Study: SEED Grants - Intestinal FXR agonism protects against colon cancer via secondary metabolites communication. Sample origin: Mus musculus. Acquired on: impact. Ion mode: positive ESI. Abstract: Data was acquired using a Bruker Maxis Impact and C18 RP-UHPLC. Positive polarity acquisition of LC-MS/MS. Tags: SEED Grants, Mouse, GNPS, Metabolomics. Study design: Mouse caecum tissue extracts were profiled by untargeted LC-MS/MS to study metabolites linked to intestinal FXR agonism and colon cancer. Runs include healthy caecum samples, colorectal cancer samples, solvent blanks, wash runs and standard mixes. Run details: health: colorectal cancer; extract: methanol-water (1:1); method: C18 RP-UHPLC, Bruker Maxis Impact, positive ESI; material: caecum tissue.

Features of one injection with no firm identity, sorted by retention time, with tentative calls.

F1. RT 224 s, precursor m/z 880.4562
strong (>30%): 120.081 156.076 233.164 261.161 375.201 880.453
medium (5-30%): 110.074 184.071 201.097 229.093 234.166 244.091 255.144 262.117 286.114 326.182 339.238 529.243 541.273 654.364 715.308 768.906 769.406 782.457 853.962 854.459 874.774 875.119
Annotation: By mass alone: 156.076 C6H10N3O2+, 120.081 C8H10N+. Often a marker: 120.081 (phenylalanine immonium); isomers are possible. No confident formula. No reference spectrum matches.

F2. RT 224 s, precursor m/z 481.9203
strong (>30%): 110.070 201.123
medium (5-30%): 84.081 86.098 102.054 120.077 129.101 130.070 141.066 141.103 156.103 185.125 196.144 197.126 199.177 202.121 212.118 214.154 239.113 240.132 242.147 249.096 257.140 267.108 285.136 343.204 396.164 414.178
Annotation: By mass alone: 141.066 C6H9N2O2+, 110.070 C5H8N3+, 102.054 C4H8NO2+, 84.081 C5H10N+. Often a marker: 110.070 (histidine immonium); isomers are possible. No confident formula. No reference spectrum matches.

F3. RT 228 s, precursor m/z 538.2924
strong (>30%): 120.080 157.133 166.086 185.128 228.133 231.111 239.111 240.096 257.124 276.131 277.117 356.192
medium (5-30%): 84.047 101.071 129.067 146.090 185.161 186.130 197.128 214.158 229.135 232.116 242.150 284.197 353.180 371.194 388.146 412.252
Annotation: By mass alone: 120.080 C8H10N+, 101.071 C4H9N2O+. Often a marker: 120.080 (phenylalanine immonium); isomers are possible. No confident formula. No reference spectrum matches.

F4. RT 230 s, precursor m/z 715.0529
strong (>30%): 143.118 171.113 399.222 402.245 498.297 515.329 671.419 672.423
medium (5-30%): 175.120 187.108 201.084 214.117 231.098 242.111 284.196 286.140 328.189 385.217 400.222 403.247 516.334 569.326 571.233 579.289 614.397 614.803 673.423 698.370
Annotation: By mass alone: 171.113 C8H15N2O2+, 143.118 C7H15N2O+. No confident formula. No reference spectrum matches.

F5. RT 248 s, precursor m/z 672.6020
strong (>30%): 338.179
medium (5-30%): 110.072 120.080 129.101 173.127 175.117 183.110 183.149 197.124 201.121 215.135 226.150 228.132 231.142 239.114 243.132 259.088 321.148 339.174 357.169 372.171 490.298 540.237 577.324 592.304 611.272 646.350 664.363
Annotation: By mass alone: 120.080 C8H10N+. No confident formula. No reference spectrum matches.

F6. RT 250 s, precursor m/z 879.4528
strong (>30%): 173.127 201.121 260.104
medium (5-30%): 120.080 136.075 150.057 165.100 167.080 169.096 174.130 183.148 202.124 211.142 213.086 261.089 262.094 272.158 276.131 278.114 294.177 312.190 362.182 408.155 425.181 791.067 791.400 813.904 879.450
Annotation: By mass alone: 136.075 C8H10NO+, 120.080 C8H10N+. Often a marker: 120.080 (phenylalanine immonium); isomers are possible. No confident formula. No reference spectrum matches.

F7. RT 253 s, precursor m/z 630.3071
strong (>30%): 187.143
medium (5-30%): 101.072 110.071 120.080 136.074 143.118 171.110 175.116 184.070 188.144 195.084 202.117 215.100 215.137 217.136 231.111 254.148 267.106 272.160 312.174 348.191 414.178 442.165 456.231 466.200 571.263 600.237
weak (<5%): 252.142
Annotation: By mass alone: 143.118 C7H15N2O+, 120.080 C8H10N+, 110.071 C5H8N3+. Often a marker: 120.080 (phenylalanine immonium); isomers are possible. No confident formula. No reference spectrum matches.

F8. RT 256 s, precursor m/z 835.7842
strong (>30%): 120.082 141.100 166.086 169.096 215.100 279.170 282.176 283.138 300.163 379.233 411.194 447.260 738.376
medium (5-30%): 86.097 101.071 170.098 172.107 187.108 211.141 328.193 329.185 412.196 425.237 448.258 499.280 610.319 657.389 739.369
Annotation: By mass alone: 101.071 C4H9N2O+, 86.097 C5H12N+. Often a marker: 86.097 (leucine or isoleucine immonium); isomers are possible. No confident formula. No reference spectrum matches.
